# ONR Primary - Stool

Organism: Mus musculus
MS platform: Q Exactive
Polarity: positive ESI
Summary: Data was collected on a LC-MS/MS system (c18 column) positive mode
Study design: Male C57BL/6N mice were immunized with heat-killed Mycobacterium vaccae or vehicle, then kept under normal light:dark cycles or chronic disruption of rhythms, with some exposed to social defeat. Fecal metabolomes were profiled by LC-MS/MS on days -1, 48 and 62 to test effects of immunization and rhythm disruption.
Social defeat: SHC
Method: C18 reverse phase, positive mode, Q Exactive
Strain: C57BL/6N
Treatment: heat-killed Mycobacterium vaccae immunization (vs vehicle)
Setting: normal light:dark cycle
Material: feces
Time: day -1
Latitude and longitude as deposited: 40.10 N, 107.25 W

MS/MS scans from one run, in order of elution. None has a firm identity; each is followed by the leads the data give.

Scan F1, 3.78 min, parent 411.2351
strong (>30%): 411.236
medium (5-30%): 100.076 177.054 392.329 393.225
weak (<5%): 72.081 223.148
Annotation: Ion formula probably C20H36NaO7+. This scan alone may not settle the call. Estimated probability 0.69.
Fragment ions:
177.054 C10H9O3+
223.148 C17H19+
393.225 C20H34NaO6+
411.236 C20H36NaO7+ precursor

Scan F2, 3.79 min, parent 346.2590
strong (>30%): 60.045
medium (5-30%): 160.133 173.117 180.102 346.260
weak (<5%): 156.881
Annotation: Formula candidates: C18H36NO5+, score 0.80. Under C18H36NO5+: main product ions: 180.102 C10H14NO2+, 173.117 C9H17O3+, 160.133 C8H18NO2+, 60.045 C2H6NO+. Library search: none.

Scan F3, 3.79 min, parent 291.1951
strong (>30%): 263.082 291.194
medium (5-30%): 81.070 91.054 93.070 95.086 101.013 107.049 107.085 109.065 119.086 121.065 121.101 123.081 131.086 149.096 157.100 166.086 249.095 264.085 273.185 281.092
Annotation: Neutral losses: H2O to 273.185. Fragments with one fitting formula: 149.096 C10H13O+, 131.086 C10H11+, 121.101 C9H13+, 121.065 C8H9O+, 119.086 C9H11+, 109.065 C7H9O+, 107.085 C8H11+, 95.086 C7H11+, 93.070 C7H9+, 91.054 C7H7+, 81.070 C6H9+. Often a marker: 91.054 (benzyl or tropylium); isomers are possible. No formula scored well. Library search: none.

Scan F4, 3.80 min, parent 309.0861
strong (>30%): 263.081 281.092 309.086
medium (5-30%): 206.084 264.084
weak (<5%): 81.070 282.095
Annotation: [M+H]+ of C17H12N2O4, probably Flazin, O=C(O)c1cc2c([nH]c3ccccc32)c(-c2ccc(CO)o2)n1. Estimated probability 0.76.
Fragment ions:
263.081 C16H11N2O2+
281.092 C16H13N2O3+
309.086 C17H13N2O4+ precursor
Structure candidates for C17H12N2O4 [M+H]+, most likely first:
Flazin, O=C(O)c1cc2c([nH]c3ccccc32)c(-c2ccc(CO)o2)n1, p=0.76
other, p=0.24

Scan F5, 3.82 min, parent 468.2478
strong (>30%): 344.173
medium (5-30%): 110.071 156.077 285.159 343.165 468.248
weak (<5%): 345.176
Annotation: Fragments with one fitting formula: 110.071 C5H8N3+. Formula candidates: C26H34N3O5+, score 0.15. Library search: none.

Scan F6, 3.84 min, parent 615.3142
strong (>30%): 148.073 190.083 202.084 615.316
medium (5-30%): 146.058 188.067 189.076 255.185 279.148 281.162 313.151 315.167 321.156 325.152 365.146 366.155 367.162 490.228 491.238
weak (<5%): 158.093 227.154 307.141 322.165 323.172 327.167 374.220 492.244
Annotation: [M+Na]+ of C33H44N4O6; best candidate, uncertain: Urobilinogen, CCC1=C(C)C(Cc2[nH]c(Cc3[nH]c(CC4NC(=O)C(C)=C4CC)c(C)c3CCC(=O)O)c(CCC(=O)O)c2C)NC1=O. Estimated probability 0.64.
Fragment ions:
146.058 C7H9NNaO+
148.073 C7H11NNaO+
189.076 C8H13O5+
190.083 C9H13NNaO2+
202.084 C10H13NNaO2+
227.154 C15H19N2+
255.185 C17H23N2+
279.148 C16H20N2NaO+
281.162 C16H22N2NaO+
365.146 C16H21N4O6+
374.220 C22H29N3NaO+
491.238 C26H34N3NaO5+•
615.316 C33H44N4NaO6+ precursor
Structure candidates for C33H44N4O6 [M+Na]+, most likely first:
Urobilinogen, CCC1=C(C)C(Cc2[nH]c(Cc3[nH]c(CC4NC(=O)C(C)=C4CC)c(C)c3CCC(=O)O)c(CCC(=O)O)c2C)NC1=O, p=0.64
CCC1=C(C)C(Cc2[nH]c(Cc3[nH]c(CC4NC(=O)C(CC)=C4C)c(C)c3CCC(=O)O)c(CCC(=O)O)c2C)NC1=O, p=0.04
other, p=0.32

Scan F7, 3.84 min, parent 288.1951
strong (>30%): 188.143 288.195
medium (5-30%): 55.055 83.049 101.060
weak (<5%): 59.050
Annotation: Ion formula probably C18H26NO2+. Another ion of the same compound would help confirm this. Estimated probability 0.66.
Fragment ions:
55.055 C4H7+
83.049 C5H7O+
101.060 C5H9O2+
188.143 C13H18N+
288.195 C18H26NO2+ precursor

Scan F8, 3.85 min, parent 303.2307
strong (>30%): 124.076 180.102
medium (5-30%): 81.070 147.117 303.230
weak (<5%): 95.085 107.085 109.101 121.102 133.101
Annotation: Ion formula probably C20H31O2+. This scan alone may not settle the call. Some main peaks are unassigned, so the spectrum may be mixed.

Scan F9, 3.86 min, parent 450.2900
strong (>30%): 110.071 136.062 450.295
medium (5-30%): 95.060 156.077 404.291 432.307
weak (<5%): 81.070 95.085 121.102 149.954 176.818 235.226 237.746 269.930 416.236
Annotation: Fragments with one fitting formula: 156.077 C6H10N3O2+, 136.062 C5H6N5+, 110.071 C5H8N3+, 95.060 C5H7N2+, 81.070 C6H9+. Often a marker: 136.062 (protonated adenine), 110.071 (histidine immonium); isomers are possible. No formula scored well. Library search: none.

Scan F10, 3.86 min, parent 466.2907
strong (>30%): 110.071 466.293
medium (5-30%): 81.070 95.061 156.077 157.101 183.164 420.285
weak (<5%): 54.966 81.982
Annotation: Neutral losses: CH2O2 to 420.285. Formula candidates: C24H40N3O6+, score 0.89. The first would be C24H39N3O6 as [M+H]+. Under C24H40N3O6+: fragment formulas: 420.285 C23H38N3O4+, 157.101 C12H13+, 156.077 C6H10N3O2+, 110.071 C5H8N3+, 95.061 C5H7N2+, 81.070 C6H9+. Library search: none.

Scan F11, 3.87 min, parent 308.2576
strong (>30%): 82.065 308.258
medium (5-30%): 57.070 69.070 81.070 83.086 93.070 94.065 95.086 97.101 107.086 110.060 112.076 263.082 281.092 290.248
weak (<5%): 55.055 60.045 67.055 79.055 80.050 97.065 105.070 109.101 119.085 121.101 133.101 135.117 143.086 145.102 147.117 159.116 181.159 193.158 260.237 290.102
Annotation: Composition C19H34NO2+; not identified further. This scan alone may not settle the call. Estimated probability 0.91.
Fragment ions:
55.055 C4H7+
57.070 C4H9+
60.045 C2H6NO+
67.055 C5H7+
69.070 C5H9+
79.055 C6H7+
80.050 C5H6N+
81.070 C6H9+
82.065 C5H8N+
83.086 C6H11+
93.070 C7H9+
94.065 C6H8N+
95.086 C7H11+
97.065 C6H9O+
97.101 C7H13+
105.070 C8H9+
107.086 C8H11+
109.101 C8H13+
110.060 C6H8NO+
112.076 C6H10NO+
119.085 C9H11+
121.101 C9H13+
133.101 C10H13+
135.117 C10H15+
143.086 C11H11+
145.102 C11H13+
147.117 C11H15+
159.116 C12H15+
181.159 C12H21O+
193.158 C13H21O+
260.237 C18H30N+
290.248 C19H32NO+
308.258 C19H34NO2+ precursor
Structure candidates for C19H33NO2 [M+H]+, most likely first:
CCC=C(C)C(O)CC(C)C=C1CN2CCCC2C(C)(O)C1, p=0.13
3-methyl-4-tridecyl-1H-pyrrole-2-carboxylic acid, CCCCCCCCCCCCCc1c[nH]c(C(=O)O)c1C, p=0.07
COC(C(C)C(C)C(O)C1=CCC(C)C=C1)C1CCCN1C, p=0.06
other, p=0.74

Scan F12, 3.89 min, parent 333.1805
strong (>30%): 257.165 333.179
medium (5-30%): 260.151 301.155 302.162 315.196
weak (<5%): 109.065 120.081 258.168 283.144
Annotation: Ion formula probably C18H25N2O4+. Estimated probability 0.77.
Fragment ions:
257.165 C16H21N2O+
301.155 C17H21N2O3+
302.162 C17H22N2O3+•
333.179 C18H25N2O4+ precursor

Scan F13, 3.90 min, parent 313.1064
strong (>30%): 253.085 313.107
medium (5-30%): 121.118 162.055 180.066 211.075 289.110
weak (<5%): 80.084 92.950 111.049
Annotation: Composition C18H17O5+; not identified further. This scan alone may not settle the call. Estimated probability 0.96.
Fragment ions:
211.075 C14H11O2+
253.085 C16H13O3+
313.107 C18H17O5+ precursor

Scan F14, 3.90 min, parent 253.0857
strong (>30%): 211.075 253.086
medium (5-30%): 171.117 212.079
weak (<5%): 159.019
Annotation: Ion formula probably C16H13O3+. Estimated probability 0.90.
Fragment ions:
211.075 C14H11O2+
253.086 C16H13O3+ precursor
Structure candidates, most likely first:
(9-oxo-10H-anthracen-2-yl) acetate, CC(=O)Oc1ccc2c(c1)C(=O)c1ccccc1C2 as [M+H]+, p=0.11
1-(7-acetyldibenzofuran-3-yl)ethanone, CC(=O)c1ccc2c(c1)oc1cc(C(C)=O)ccc12 as [M+H]+, p=0.04
(4-acetyloxy-3-phenylphenyl) acetate, CC(=O)Oc1ccc(OC(C)=O)c(-c2ccccc2)c1 as [M+H-H2O]+, p=0.04
(3-phenyl-1-benzofuran-5-yl) acetate, CC(=O)Oc1ccc2occ(-c3ccccc3)c2c1 as [M+H]+, p=0.04
other, p=0.77

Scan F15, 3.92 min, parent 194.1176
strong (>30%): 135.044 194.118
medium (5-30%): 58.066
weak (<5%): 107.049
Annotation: [M]+ of C11H16NO2; best candidate, uncertain: (4-carboxyphenyl)methyl-trimethylazanium, C[N+](C)(C)Cc1ccc(C(=O)O)cc1. Estimated probability 0.58.
Fragment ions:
58.066 C3H8N+
135.044 C8H7O2+
194.118 C11H16NO2+ precursor
Structure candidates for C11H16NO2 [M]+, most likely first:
(4-carboxyphenyl)methyl-trimethylazanium, C[N+](C)(C)Cc1ccc(C(=O)O)cc1, p=0.58
(3-carboxyphenyl)methyl-trimethylazanium, C[N+](C)(C)Cc1cccc(C(=O)O)c1, p=0.06
other, p=0.36

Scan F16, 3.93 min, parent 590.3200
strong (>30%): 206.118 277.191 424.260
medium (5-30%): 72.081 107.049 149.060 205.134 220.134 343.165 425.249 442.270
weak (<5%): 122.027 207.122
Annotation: Fragments with one fitting formula: 107.049 C7H7O+, 72.081 C4H10N+. No formula scored well. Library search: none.
